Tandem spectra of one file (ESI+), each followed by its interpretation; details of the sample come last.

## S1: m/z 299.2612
major (15-100%): m/z 95.0844 [C7H11+], 243.2302 [C15H31O2+ (C3H4O lost)], 299.2573 [C18H35O3+ (precursor)]
minor (0-15%): m/z 149.1316 [C11H17+ (C7H18O3 lost)], 283.1688, 283.1861
Assignment: Likely formula C18H34O3 ([M+H]+, ion C18H35O3+). Confidence 0.78. Eluted at 6.8 min.

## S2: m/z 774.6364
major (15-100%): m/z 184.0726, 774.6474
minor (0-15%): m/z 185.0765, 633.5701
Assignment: Tentatively the lipid PC O-36:2 (C44H86NO7P, [M+H]+). What was isolated is the M+2 isotope of that ion. Confidence 0.57. Eluted at 6.9 min.

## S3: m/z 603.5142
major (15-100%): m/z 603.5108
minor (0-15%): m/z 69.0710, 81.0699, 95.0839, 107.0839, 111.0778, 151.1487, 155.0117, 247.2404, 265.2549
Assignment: Low-mass fragments fit 151.1487 C11H19+, 81.0699 C6H9+. Ranked ion formulas (unconfirmed): C40H68NaO2+, score 0.10. Eluted at 6.9 min.

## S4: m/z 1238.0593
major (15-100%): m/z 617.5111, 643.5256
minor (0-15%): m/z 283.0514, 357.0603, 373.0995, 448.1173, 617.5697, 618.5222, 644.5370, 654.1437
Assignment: Tentative composition C78H141O10+. This ion alone may not settle the call. Some main peaks are unassigned, so the spectrum may be mixed. Eluted at 7.0 min.

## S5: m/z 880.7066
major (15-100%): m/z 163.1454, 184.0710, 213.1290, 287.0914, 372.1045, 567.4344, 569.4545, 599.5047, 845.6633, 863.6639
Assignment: Mass differences fit H2O + NH3 to 845.6633. Eluted at 7.0 min.

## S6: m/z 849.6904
major (15-100%): m/z 666.6181, 790.6103 [C45H86NNaO6P+ (C3H9N lost)], 849.6823 [C48H95N2NaO6P+ (precursor)]
minor (0-15%): m/z 121.0975 [C4H13N2O2+], 207.0350, 244.2100, 339.2845 [C19H40NaO3+], 355.0667, 552.5071 [C36H67NNaO+], 779.6083
Assignment: Tentatively the lipid SM 43:2;O2 (C48H95N2O6P, [M+Na]+). Confidence 0.51. Eluted at 7.2 min.

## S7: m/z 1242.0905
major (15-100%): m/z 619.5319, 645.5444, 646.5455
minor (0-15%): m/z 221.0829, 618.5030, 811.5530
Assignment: Tentative composition C78H145O10+. This ion alone may not settle the call. Some main peaks are unassigned, so the spectrum may be mixed. Eluted at 7.2 min.

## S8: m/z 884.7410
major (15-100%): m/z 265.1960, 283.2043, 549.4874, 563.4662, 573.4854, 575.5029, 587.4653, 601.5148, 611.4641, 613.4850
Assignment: No confident match or formula. Eluted at 7.2 min.

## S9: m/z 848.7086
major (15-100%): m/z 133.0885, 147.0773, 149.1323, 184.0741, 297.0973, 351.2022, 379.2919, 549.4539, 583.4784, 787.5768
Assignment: Low-mass fragments fit 149.1323 C11H17+. Eluted at 7.3 min.

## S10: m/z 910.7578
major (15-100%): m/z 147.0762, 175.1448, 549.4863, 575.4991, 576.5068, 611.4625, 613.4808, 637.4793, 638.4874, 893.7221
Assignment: Mass differences fit NH3 to 893.7221. Eluted at 7.3 min.

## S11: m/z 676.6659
major (15-100%): m/z 658.6485 [C44H84NO2+ (H2O lost)]
minor (0-15%): m/z 264.2672 [C18H34N+], 265.2733, 282.2789 [C18H36NO+], 628.6328, 629.6344, 640.6440, 641.6382, 659.6599
Assignment: Tentatively the lipid Cer 44:2;O2 (C44H85NO3, [M+H]+). Confidence 0.57. Eluted at 7.4 min.

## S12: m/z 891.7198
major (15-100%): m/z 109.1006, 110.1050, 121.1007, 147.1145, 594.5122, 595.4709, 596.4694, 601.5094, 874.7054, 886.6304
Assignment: Low-mass fragments fit 121.1007 C9H13+, 109.1006 C8H13+. Eluted at 7.4 min.

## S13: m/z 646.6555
major (15-100%): m/z 143.0836, 177.8002, 264.2689 [C18H34N+], 278.2841 [C19H36N+], 646.6527 [C43H84NO2+ (precursor)]
minor (0-15%): m/z 95.0805, 252.2661, 279.2851, 296.2975, 628.6362 [C43H82NO+ (H2O lost)]
Assignment: Tentative composition C43H84NO2+. This scan alone may not settle the call. Confidence 0.74. Eluted at 7.4 min.

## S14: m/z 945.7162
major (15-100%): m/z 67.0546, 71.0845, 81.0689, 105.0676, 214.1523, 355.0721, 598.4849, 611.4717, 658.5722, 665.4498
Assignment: Low-mass fragments fit 71.0845 C5H11+, 67.0546 C5H7+. Eluted at 7.5 min.

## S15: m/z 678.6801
major (15-100%): m/z 660.6642 [C44H86NO2+ (H2O lost)]
minor (0-15%): m/z 252.2648, 264.2681 [C18H34N+], 278.2859, 279.2895, 396.4196 [C26H54NO+], 630.6550, 661.6100, 661.6685, 678.6810 [C44H88NO3+ (precursor)]
Assignment: Tentatively the lipid Cer 44:1;O2 (C44H87NO3, [M+H]+). Confidence 0.64. Eluted at 7.5 min.

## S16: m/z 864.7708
major (15-100%): m/z 551.5048 [C35H67O4+], 569.4528, 591.4975 [C37H67O5+], 592.4990, 597.4937, 599.5068
minor (0-15%): m/z 121.1005 [C9H13+], 253.2149 [C16H29O2+], 573.4851, 600.5019
Assignment: Tentative composition C53H102NO7+. Confidence 0.56. Eluted at 7.5 min.

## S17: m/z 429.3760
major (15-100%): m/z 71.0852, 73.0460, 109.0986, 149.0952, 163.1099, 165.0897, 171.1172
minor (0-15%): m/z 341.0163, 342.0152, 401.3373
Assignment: Ion formula C29H49O2+; adduct and structure open. This scan alone may not settle the call. Eluted at 7.5 min.

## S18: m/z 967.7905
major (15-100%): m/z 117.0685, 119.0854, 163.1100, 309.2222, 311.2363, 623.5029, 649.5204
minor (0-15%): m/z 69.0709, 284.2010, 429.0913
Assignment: Low-mass fragments fit 119.0854 C9H11+, 69.0709 C5H9+. Eluted at 7.7 min.

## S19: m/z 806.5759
major (15-100%): m/z 184.0727 [C5H15NO4P+]
minor (0-15%): m/z 123.0787, 225.1120 [C12H17O4+], 623.5310
Assignment: Likely formula C46H80NO8P ([M+H]+, ion C46H81NO8P+). Class: Glycerophospholipids. Confidence 0.89. Eluted at 7.9 min.

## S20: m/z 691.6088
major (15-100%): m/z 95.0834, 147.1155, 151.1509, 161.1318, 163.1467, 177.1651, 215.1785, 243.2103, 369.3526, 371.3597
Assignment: Tentatively CCCc1oc(CCCCCCCCCCC(=O)OC2CCC3(C)C(=CCC4C3CCC3(C)C(C(C)CCCC(C)C)CCC43)C2)c(C)c1C or a related isomer (C47H78O3, [M+H]+). Eluted at 7.9 min.

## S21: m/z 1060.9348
major (15-100%): m/z 81.0686, 117.0686, 159.1146, 269.2247 [C20H29+], 311.2357 [C22H31O+], 321.3135 [C22H41O+], 395.3535 [C25H47O3+], 705.5798 [C47H77O4+], 715.6580 [C47H87O4+], 1060.9276 [C69H122NO6+ (precursor)]
Assignment: Tentative composition C69H122NO6+. Eluted at 8.2 min.

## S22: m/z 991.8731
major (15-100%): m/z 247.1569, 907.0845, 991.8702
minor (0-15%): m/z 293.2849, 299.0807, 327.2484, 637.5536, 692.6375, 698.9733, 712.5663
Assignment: Tentative composition C63H116NaO6+. This ion alone may not settle the call. Eluted at 8.2 min.

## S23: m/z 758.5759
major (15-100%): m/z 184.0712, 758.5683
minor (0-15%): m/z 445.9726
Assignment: Tentative composition C42H81NO8P+. This scan alone may not settle the call. Eluted at 8.3 min.

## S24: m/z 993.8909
major (15-100%): m/z 183.1003 [C10H15O3+], 993.8800 [C63H118NaO6+ (precursor)]
minor (0-15%): m/z 215.1814, 229.1417, 371.1067, 649.5091
Assignment: Tentative composition C63H118NaO6+. Eluted at 8.4 min.

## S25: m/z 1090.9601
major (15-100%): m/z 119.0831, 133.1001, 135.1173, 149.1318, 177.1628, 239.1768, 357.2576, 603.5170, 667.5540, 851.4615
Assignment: Low-mass fragments fit 149.1318 C11H17+, 135.1173 C10H15+. Eluted at 8.6 min.

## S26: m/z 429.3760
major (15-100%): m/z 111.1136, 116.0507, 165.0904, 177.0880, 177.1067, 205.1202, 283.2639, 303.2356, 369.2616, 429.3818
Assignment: Tentative composition C29H49O2+. Eluted at 8.8 min.

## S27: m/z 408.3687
major (15-100%): m/z 89.0604, 135.0835, 177.1111, 195.1215 [C8H19O5+]
minor (0-15%): m/z 147.0796, 163.0955 [C7H15O4+], 199.0584, 239.1593, 270.3137 [C18H40N+ (C4H10O5 lost)]
Assignment: Likely formula C22H46O5 ([M+NH4]+, ion C22H50NO5+). Confidence 0.80. Eluted at 8.9 min.
Possible structures for C22H46O5 [M+NH4]+ (probability): 2-[2-[2-(2-tetradecoxyethoxy)ethoxy]ethoxy]ethanol, CCCCCCCCCCCCCCOCCOCCOCCOCCO: 15%; CCCCCCCCCCCCC(C)OCCOCCOCCOCCO (in silico): 3%; other: 82%

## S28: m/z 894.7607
major (15-100%): m/z 175.1092, 877.7302 [C57H97O6+ (NH3 lost)], 894.7567 [C57H100NO6+ (precursor)]
minor (0-15%): m/z 298.3455 [C20H44N+], 313.2733 [C19H37O3+], 337.2738 [C21H37O3+], 495.8139, 582.3459, 595.4766 [C35H65NO6+•], 609.3077
Assignment: Tentative composition C57H100NO6+. Class: Glycerolipids. Confidence 0.86. Eluted at 9.4 min.

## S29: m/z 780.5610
major (15-100%): m/z 86.0942, 118.1239, 183.1015 [C10H15O3+], 184.0752 [C12H10NO+], 261.1465 [C16H21O3+], 401.2097, 689.3509
minor (0-15%): m/z 118.1495, 281.1747 [C16H25O4+]
Assignment: Likely formula C44H78NO8P ([M+H]+, ion C44H79NO8P+). This scan alone may not settle the call. Confidence 0.71. Eluted at 9.4 min.

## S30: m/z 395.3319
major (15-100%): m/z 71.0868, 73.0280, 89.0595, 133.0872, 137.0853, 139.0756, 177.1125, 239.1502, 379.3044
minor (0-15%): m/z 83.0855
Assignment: Low-mass fragments fit 89.0595 C4H9O2+, 83.0855 C6H11+, 73.0280 C3H5O2+. Commonly read as 89.0595 (polyethylene glycol unit), though other structures fit. Eluted at 9.5 min.

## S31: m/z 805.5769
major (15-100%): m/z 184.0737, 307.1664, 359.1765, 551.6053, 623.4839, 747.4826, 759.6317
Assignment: Tentatively the lipid PS 36:2 (C42H78NO10P, [M+NH4]+). Eluted at 10.2 min.

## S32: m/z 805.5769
major (15-100%): m/z 184.0729 [C5H15NO4P+]
minor (0-15%): m/z 105.0685, 600.2150, 688.9547
Assignment: Likely formula C42H78NO10P ([M+NH4]+, ion C42H82N2O10P+). Class: Glycerophospholipids. Confidence 0.75. Eluted at 10.9 min.

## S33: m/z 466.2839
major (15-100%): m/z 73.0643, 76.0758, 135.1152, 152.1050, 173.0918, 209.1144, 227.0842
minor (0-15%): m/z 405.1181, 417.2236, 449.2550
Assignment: Tentative composition C25H40NO7+. Some main peaks are unassigned, so the spectrum may be mixed. Eluted at 11.8 min.

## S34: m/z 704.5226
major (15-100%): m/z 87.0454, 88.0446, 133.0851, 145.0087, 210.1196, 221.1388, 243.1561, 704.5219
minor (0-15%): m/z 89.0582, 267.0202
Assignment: Tentative composition C34H74NO13+. This scan alone may not settle the call. Eluted at 11.8 min.

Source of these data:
MS platform: 6560 Q-TOF LC/MS
Study design: Untargeted LC-HRMS lipidomics platform applied to zebrafish liver tissue.
Run type: pooled QC
Study: Lipidomics of zebrafish liver tissues
Tags: lipidomics
MassIVE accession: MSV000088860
